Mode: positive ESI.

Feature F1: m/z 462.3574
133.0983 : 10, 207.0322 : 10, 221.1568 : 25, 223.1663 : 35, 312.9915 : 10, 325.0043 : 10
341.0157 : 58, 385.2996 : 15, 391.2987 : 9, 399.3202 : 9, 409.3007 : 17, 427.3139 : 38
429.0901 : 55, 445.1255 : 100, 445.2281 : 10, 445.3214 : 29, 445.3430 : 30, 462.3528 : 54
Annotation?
Likely siloxane background ion. RT = 72 s

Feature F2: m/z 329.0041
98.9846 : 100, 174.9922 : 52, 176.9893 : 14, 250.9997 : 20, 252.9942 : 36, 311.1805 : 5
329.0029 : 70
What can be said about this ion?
Ion formula probably C9H19Cl3O4P+. The selected precursor is its M+2 isotope peak. RT = 133 s

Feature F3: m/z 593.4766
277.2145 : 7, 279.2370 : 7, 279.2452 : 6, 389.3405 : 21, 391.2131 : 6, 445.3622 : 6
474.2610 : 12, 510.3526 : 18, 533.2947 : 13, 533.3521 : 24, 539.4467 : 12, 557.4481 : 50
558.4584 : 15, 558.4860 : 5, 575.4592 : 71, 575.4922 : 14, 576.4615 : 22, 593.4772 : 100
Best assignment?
Composition C36H65O6+; not identified further. This scan alone may not settle the call. RT = 113 s

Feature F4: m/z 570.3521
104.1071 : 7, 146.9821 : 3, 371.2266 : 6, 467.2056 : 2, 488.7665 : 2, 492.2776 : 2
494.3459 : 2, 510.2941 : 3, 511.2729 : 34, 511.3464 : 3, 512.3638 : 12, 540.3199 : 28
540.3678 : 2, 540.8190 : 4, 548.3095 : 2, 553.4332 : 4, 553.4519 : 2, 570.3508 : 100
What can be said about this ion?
Composition C28H54NNaO7P+; not identified further. This scan alone may not settle the call. RT = 118 s

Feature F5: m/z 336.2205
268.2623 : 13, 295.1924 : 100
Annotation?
Ranked ion formulas (unconfirmed): C16H34NO4S+ (51% of fragment height). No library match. RT = 133 s

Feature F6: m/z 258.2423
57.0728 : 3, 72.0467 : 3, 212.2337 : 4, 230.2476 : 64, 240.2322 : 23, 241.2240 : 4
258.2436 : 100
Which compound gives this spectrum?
Ion formula probably C15H32NO2+. RT = 75 s.
Peak formulas, by exact mass: 258.2436 = C15H32NO2+ (precursor); 240.2322 = C15H30NO+ loss of H2O; 230.2476 = C14H32NO+ loss of CO

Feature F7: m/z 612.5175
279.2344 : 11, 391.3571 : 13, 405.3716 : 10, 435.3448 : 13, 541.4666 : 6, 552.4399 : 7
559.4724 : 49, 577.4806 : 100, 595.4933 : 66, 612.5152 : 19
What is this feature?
Ion C36H70NO6+, likely [M+NH4]+ of C36H66O6; structure open. RT = 134 s.
Peak formulas, by exact mass: 612.5152 = C36H70NO6+ (precursor); 595.4933 = C36H67O6+ loss of NH3; 577.4806 = C36H65O5+ loss of H2O + NH3; 559.4724 = C36H63O4+ loss of 2 H2O + NH3; 405.3716 = C27H49O2+; 391.3571 = C26H47O2+

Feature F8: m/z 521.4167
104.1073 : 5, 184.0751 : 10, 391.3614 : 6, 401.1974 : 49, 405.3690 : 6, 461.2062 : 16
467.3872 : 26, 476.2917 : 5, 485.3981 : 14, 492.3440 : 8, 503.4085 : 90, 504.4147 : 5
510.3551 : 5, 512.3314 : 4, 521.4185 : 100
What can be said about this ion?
Ion formula probably C32H57O5+. RT = 115 s.
Possible structures for C32H56O5 [M+H]+ (probability): CCCCCCCCOC(=O)CCC(C)C1CCC2C3C(O)CC4CC(O)CCC4(C)C3CC(O)C12C, p=38%; CC(C)CCCCCOC(=O)CCC(C)C1CCC2C3C(O)CC4CC(O)CCC4(C)C3CC(O)C12C, p=4%; other, p=58%
Peak formulas, by exact mass: 521.4185 = C32H57O5+ (precursor); 503.4085 = C32H55O4+ loss of H2O; 485.3981 = C32H53O3+ loss of 2 H2O; 467.3872 = C32H51O2+ loss of 3 H2O

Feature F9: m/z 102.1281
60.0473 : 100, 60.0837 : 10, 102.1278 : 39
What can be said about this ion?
Ion formula probably C6H16N+. Some main peaks are unassigned, so the spectrum may be mixed. RT = 129 s

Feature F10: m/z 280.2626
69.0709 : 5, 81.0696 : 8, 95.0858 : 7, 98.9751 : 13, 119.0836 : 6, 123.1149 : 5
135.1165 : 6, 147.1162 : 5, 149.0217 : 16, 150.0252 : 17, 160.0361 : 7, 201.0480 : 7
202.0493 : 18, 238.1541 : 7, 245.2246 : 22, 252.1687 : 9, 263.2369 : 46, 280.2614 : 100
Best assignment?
Composition C18H34NO+; not identified further. RT = 130 s

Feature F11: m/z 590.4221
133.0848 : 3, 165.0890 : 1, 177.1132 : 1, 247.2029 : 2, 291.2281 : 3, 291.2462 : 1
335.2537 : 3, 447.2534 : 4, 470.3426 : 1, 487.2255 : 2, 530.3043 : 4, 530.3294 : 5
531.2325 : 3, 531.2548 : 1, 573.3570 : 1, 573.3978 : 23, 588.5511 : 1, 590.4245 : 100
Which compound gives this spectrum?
Ion formula probably C31H60NO9+. This scan alone may not settle the call. RT = 87 s

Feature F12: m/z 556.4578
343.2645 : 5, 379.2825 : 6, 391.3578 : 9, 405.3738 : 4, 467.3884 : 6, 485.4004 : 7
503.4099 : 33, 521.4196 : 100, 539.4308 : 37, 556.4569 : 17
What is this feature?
Precursor loses NH3 to 539.4308, H2O + NH3 to 521.4196. No confident formula. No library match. RT = 85 s

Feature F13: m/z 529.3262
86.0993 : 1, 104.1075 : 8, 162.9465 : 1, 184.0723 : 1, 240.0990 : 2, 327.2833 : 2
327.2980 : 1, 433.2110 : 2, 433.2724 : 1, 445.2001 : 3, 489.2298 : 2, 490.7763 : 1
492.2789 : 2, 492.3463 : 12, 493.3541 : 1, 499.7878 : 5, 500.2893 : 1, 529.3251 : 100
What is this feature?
Ion formula probably C26H51NaO7P+. This ion alone may not settle the call. RT = 119 s

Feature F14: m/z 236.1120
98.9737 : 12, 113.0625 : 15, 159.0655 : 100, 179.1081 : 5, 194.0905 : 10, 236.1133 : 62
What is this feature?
Likely triacetin, CC(=O)OCC(COC(C)=O)OC(C)=O or a close isomer (C9H14O6, [M+NH4]+). RT = 77 s.
Possible structures for C9H14O6 [M+NH4]+ (probability): triacetin, CC(=O)OCC(COC(C)=O)OC(C)=O, p=39%; other, p=61%
Peak formulas, by exact mass: 236.1133 = C9H18NO6+ (precursor); 159.0655 = C7H11O4+ loss of C2H7NO2

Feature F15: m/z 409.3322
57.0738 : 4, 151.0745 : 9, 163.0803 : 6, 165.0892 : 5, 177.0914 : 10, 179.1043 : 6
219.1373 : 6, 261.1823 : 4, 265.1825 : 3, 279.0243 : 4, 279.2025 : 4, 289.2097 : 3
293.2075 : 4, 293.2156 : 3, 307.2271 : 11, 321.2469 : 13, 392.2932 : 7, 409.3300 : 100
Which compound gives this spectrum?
Ion formula probably C25H45O4+. This scan alone may not settle the call. RT = 116 s

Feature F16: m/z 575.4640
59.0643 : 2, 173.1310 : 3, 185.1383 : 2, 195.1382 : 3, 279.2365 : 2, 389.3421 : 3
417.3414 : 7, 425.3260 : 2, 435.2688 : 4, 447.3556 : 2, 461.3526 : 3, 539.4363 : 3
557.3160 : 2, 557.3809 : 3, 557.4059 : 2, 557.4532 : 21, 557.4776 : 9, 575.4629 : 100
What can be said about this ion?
Ion formula probably C36H63O5+. This scan alone may not settle the call. RT = 112 s

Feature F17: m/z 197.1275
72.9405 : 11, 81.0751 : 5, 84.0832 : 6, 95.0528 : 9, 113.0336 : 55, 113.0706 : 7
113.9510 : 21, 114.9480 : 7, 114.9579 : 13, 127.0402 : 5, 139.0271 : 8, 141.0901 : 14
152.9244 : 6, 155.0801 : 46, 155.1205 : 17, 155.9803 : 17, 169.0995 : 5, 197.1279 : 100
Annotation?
Ion formula probably C10H17N2O2+. RT = 114 s

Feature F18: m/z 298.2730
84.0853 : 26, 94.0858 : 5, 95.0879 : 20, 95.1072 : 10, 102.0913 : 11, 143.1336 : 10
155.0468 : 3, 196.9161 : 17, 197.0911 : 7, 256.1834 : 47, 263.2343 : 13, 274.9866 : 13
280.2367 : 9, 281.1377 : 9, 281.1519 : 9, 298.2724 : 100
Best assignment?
Ion formula probably C18H36NO2+. RT = 111 s

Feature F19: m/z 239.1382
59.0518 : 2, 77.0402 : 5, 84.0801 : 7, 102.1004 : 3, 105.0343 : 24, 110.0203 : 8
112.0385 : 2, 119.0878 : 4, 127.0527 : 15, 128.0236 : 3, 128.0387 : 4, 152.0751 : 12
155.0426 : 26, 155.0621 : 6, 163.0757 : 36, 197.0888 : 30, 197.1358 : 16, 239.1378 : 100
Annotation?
Small ions: 112.0385 C5H6NO2+, 84.0801 C5H10N+. No confident formula. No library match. RT = 132 s

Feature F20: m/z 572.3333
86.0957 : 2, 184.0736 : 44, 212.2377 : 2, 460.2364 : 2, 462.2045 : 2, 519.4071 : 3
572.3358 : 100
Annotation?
Ion formula probably C29H51NO8P+. RT = 76 s.
Peak formulas, by exact mass: 572.3358 = C29H51NO8P+ (precursor); 212.2377 = C14H30N+; 184.0736 = C5H15NO4P+; 86.0957 = C5H12N+

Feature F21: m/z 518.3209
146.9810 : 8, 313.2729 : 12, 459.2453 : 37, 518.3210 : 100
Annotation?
Tentatively the lipid LPC 16:0 (C24H50NO7P, [M+Na]+). RT = 86 s.
Peak formulas, by exact mass: 518.3210 = C24H50NNaO7P+ (precursor); 459.2453 = C21H41NaO7P+ loss of C3H9N; 313.2729 = C19H37O3+; 146.9810 = C2H5NaO4P+

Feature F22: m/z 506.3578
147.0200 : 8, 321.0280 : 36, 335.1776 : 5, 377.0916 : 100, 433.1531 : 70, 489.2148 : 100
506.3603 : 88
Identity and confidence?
Ion formula probably C26H53NO6P+. Some main peaks are unassigned, so the spectrum may be mixed. RT = 126 s

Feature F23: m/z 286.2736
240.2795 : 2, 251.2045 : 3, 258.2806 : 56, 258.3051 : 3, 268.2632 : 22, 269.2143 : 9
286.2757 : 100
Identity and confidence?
Ion formula probably C17H36NO2+. The call may need more than this one scan. RT = 116 s.
Possible structures for C17H35NO2 [M+H]+ (probability): Pentadecanoyl Ethanolamide, CCCCCCCCCCCCCCC(=O)NCCO, p=10%; N-(2-hydroxypropyl)tetradecanamide, CCCCCCCCCCCCCC(=O)NCC(C)O, p=3%; other, p=87%
Peak formulas, by exact mass: 286.2757 = C17H36NO2+ (precursor); 268.2632 = C17H34NO+ loss of H2O; 258.2806 = C16H36NO+ loss of CO

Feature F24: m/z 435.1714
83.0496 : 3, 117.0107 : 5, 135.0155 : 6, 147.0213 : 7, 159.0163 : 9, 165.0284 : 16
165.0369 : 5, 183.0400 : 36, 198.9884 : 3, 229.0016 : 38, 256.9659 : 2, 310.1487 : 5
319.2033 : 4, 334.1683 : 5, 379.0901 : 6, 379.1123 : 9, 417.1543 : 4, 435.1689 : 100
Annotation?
Ion formula probably C19H33O7P2+. This scan alone may not settle the call. RT = 116 s

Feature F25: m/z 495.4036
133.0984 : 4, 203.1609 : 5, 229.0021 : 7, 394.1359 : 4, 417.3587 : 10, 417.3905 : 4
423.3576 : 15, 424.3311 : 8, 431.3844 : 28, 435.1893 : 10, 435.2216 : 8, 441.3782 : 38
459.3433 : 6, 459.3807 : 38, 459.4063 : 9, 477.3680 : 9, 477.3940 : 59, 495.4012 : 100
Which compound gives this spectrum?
Ion C30H55O5+, likely [M+H]+ of C30H54O5; structure open. RT = 112 s

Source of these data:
Sample origin: Homo sapiens
Study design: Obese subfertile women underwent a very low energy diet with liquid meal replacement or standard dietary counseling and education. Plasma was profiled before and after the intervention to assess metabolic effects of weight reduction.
Sample: material: plasma
Title: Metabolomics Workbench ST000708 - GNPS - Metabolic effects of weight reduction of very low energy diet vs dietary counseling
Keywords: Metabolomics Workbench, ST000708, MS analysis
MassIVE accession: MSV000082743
